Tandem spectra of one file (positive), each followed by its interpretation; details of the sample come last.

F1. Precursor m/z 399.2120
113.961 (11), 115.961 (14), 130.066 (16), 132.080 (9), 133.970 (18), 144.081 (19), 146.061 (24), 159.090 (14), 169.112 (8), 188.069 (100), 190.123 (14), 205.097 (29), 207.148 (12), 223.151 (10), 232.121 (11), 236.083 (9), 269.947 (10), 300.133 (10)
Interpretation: Fragments with one fitting formula: 144.081 C10H10N+, 132.080 C9H10N+, 130.066 C9H8N+. Possible markers: 130.066 (indole methylene). Retention time: 3.6 min.

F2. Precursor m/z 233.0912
86.957 (8), 101.964 (8), 110.070 (12), 110.990 (11), 116.050 (8), 126.126 (11), 130.065 (15, C9H8N+), 139.974 (10), 148.940 (8), 158.060 (50, C10H8NO+ (C2H5NO2 lost)), 159.065 (11), 160.077 (8, C10H10NO+ (C2H3NO2 lost)), 185.071 (8, C11H9N2O+ (CH4O2 lost)), 186.054 (100, C11H8NO2+ (CH5NO lost)), 187.060 (14), 188.064 (8), 199.008 (8), 204.067 (14)
Interpretation: Best ion formula, uncertain: C12H13N2O3+. Confidence 0.89. Retention time: 1.1 min.

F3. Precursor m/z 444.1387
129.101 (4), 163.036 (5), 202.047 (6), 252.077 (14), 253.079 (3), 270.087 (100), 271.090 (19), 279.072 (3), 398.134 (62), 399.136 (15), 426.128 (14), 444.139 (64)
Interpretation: Mass differences fit H2O to 426.128, CH2O2 to 398.134. Candidate ion formulas, none certain: C19H21F3N3O6+ 0.16; C19H23N3NaO8+ 0.14. Retention time: 4.3 min.

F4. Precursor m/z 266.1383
89.039 (8, C7H5+), 117.033 (16, C8H5O+), 123.044 (9, C7H7O2+), 129.107 (6), 135.045 (21), 137.060 (16, C8H9O2+), 140.969 (7), 145.027 (35, C9H5O2+), 146.036 (12, C9H6O2+•), 163.039 (100, C9H7O3+), 164.039 (25), 177.056 (8, C10H9O3+ (C4H11NO lost)), 178.066 (8), 196.006 (8), 207.064 (94), 208.069 (14), 222.108 (12), 250.149 (12)
Interpretation: Best ion formula, uncertain: C14H20NO4+. Another ion of the same compound would help confirm this. Confidence 0.53. Retention time: 3.9 min.

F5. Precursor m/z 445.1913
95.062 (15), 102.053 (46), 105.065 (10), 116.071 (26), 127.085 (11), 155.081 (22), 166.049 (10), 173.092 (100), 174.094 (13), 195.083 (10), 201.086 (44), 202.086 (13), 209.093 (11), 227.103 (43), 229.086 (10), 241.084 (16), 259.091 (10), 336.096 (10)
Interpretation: Fragments with one fitting formula: 173.092 C7H13N2O3+, 116.071 C5H10NO2+, 105.065 C3H9N2O2+. Retention time: 3.3 min.

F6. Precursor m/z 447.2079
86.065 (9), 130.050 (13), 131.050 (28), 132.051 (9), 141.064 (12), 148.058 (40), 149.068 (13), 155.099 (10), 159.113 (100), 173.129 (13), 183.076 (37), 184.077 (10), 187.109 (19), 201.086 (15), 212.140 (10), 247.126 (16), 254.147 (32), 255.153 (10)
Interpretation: Fragments with one fitting formula: 130.050 C5H8NO3+. Retention time: 4.0 min.

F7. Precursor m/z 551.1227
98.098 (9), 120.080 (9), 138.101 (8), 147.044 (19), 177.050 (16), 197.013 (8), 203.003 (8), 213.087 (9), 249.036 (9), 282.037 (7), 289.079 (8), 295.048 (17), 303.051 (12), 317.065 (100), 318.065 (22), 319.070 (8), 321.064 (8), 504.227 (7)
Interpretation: Fragments with one fitting formula: 120.080 C8H10N+. Retention time: 4.9 min.

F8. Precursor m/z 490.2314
86.097 (6, C5H12N+), 104.056 (6), 120.081 (6, C8H10N+), 130.050 (7, C5H8NO3+), 147.044 (100, C9H7O2+), 147.075 (6), 148.048 (10), 150.059 (6), 169.051 (5), 187.072 (7), 204.097 (14, C7H14N3O4+), 222.113 (26, C12H16NO3+), 223.118 (7), 231.099 (8), 250.139 (6, C9H20N3O5+), 257.078 (6, C13H14NaO4+), 293.103 (33), 488.274 (8)
Interpretation: Best ion formula, uncertain: C26H33N3NaO5+. This spectrum alone may not be enough to confirm it. Confidence 0.68. Retention time: 4.7 min.
Ranked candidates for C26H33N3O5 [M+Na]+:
COc1cc(C=CC(=O)N(CCCCN)CCCNC(=O)C=Cc2ccc(O)cc2)ccc1O (5%)
COc1cc(C=CC(=O)N(CCCN)CCCCNC(=O)C=Cc2ccc(O)cc2)ccc1O (4%)
COc1cc(C=CC(=O)N(CCCCNCCCN)C(=O)C=Cc2ccc(O)cc2)ccc1O (in silico) (3%)
COc1cc(C=CC(=O)NCCCCN(CCCN)C(=O)C=Cc2ccc(O)cc2)ccc1O (3%)
COc1cc(C=CC(=O)NCCCN(CCCCN)C(=O)C=Cc2ccc(O)cc2)ccc1O (3%)
other (82%)

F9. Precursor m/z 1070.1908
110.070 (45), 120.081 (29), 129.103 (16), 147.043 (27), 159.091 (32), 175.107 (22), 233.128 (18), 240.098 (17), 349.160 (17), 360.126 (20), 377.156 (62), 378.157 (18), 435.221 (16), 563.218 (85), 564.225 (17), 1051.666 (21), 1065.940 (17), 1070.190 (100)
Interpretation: Fragments with one fitting formula: 159.091 C10H11N2+, 129.103 C6H13N2O+, 120.081 C8H10N+. Possible markers: 159.091 (tryptophan immonium), 120.081 (phenylalanine immonium). Retention time: 5.5 min.

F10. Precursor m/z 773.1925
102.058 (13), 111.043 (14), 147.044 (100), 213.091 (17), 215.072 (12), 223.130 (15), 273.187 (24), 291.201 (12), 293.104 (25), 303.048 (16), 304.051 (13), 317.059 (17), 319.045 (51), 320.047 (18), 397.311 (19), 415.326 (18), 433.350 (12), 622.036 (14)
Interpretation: No annotation. Retention time: 5.7 min.

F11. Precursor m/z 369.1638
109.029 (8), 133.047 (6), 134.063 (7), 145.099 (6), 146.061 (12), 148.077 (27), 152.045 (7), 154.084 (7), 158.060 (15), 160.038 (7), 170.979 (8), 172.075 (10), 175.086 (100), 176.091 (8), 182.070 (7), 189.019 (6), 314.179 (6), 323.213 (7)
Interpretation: Fragments with one fitting formula: 152.045 C6H6N3O2+. Retention time: 2.0 min.

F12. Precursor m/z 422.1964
102.054 (6), 115.050 (7), 120.079 (8), 129.101 (15), 130.064 (6, C9H8N+), 141.066 (17), 146.060 (27, C9H8NO+), 159.078 (15), 187.077 (6), 188.070 (100, C11H10NO2+), 189.074 (16), 189.117 (8), 190.071 (7, C7H12NO5+), 205.098 (8), 226.154 (9), 254.114 (7), 264.105 (7), 341.186 (11)
Interpretation: Best ion formula, uncertain: C25H28NO5+. Confidence 0.55. Retention time: 3.5 min.

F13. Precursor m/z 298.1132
86.951 (3), 98.010 (4), 100.929 (3), 102.057 (3), 102.956 (4), 107.021 (5), 109.101 (3), 124.051 (12, C5H6N3O+), 125.079 (4), 128.045 (4), 131.050 (3), 146.071 (3), 149.046 (22, C6H5N4O+), 150.048 (3), 166.072 (100, C6H8N5O+), 167.076 (9), 234.076 (4), 238.069 (4)
Interpretation: Best ion formula, uncertain: C11H16N5O5+. Likely class: Purine nucleosides. Confidence 0.84. Retention time: 0.9 min.

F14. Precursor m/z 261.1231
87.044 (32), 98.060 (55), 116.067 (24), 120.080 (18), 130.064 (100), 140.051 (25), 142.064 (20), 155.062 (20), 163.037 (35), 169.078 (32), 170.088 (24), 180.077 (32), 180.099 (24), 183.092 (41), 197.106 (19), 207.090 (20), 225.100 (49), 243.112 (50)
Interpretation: C14H17N2O3+; most likely C14H16N2O3 as [M+H]+. No structure assigned. Retention time: 4.3 min.

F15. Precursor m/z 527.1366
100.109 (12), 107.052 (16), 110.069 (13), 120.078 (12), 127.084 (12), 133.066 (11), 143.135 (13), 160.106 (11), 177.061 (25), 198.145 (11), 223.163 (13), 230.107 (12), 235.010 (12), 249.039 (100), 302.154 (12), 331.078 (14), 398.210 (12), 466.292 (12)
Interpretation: No confident match or formula. Retention time: 5.3 min.

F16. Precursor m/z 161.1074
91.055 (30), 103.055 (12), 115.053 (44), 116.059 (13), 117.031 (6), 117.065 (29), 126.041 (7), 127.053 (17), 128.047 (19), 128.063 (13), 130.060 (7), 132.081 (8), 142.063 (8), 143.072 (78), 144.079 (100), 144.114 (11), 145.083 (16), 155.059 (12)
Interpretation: Composition C10H13N2+; not identified further. Another ion of the same compound would help confirm this. Retention time: 3.8 min.

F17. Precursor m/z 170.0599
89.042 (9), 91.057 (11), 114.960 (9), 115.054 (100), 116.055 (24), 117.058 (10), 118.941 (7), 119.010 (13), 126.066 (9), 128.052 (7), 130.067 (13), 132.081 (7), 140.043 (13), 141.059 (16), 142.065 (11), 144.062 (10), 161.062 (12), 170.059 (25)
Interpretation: C11H8NO+; most likely C11H7NO as [M+H]+. No structure assigned. Retention time: 3.5 min.

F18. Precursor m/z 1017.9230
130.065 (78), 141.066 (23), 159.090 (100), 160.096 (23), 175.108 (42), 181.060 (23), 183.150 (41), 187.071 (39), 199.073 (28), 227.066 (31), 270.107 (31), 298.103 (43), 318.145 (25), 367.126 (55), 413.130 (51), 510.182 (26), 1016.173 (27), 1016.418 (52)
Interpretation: Fragments with one fitting formula: 141.066 C6H9N2O2+, 130.065 C9H8N+. Possible markers: 130.065 (indole methylene). Retention time: 5.9 min.

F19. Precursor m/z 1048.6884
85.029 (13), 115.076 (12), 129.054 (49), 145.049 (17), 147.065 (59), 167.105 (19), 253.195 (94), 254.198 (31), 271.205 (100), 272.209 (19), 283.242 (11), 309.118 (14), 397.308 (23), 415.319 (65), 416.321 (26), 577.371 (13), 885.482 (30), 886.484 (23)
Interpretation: Fragments with one fitting formula: 115.076 C6H11O2+, 85.029 C4H5O2+. Retention time: 5.9 min.

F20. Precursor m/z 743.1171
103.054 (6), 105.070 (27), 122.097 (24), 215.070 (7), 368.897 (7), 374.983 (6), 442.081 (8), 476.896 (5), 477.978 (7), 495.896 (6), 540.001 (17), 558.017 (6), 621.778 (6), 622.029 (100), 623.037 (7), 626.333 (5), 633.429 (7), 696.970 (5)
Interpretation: Fragments with one fitting formula: 122.097 C8H12N+, 105.070 C8H9+, 103.054 C8H7+. Retention time: 1.8 min.

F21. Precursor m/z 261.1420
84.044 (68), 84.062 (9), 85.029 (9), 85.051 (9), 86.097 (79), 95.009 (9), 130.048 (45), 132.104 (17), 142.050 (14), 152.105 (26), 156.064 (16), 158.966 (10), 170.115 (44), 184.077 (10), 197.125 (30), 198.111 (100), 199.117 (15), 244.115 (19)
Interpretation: Mass differences fit NH3 to 244.115, CH2O2 + H2O to 197.125. Fragments with one fitting formula: 86.097 C5H12N+. Possible markers: 86.097 (leucine or isoleucine immonium). Retention time: 3.6 min.

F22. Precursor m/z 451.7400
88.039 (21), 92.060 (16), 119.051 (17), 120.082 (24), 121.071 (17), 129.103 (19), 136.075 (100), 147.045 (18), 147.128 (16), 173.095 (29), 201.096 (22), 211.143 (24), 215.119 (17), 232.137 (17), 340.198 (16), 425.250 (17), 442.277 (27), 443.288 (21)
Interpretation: Fragments with one fitting formula: 129.103 C6H13N2O+, 88.039 C3H6NO2+. Retention time: 4.5 min.

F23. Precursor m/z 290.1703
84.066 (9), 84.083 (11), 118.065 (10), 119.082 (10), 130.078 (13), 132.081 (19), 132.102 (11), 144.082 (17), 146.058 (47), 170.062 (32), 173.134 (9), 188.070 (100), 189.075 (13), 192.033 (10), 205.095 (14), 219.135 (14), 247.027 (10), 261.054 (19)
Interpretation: Fragments with one fitting formula: 132.102 C6H14NO2+, 132.081 C9H10N+, 118.065 C8H8N+. Retention time: 3.5 min.

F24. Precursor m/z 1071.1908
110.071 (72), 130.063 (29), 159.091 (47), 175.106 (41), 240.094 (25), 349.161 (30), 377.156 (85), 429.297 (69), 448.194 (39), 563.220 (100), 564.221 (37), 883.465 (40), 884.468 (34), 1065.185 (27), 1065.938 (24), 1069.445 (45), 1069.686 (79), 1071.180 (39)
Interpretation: Fragments with one fitting formula: 159.091 C10H11N2+, 110.071 C5H8N3+. Possible markers: 159.091 (tryptophan immonium), 110.071 (histidine immonium). Retention time: 5.5 min.

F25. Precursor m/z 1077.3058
147.043 (76, C9H7O2+), 231.099 (8), 275.090 (8, C15H15O5+), 293.100 (56, C15H17O6+), 294.107 (8), 317.064 (43, C16H13O7+), 318.070 (8), 331.080 (17, C17H15O7+), 349.093 (11, C17H17O8+), 429.080 (31, C21H17O10+), 431.094 (7, C21H19O10+), 443.090 (6), 461.106 (100, C22H21O11+), 462.108 (28), 463.115 (7, C29H19O6+), 591.135 (9), 623.162 (16, C28H31O16+), 624.172 (12, C21H36O21+•)
Interpretation: Best ion formula, uncertain: C49H57O27+. Likely class: Flavonoids. Confidence 0.76. Retention time: 5.1 min.

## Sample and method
Sample origin: Solanum tuberosum
MS platform: maXis Impact
Strain: Purple Majesty
Material: potato tuber
Flesh color: Purple
Treatment: raw (unprocessed)
Method: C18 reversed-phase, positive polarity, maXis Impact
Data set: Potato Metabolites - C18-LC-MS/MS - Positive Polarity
Keywords: Potato metabolites
Repository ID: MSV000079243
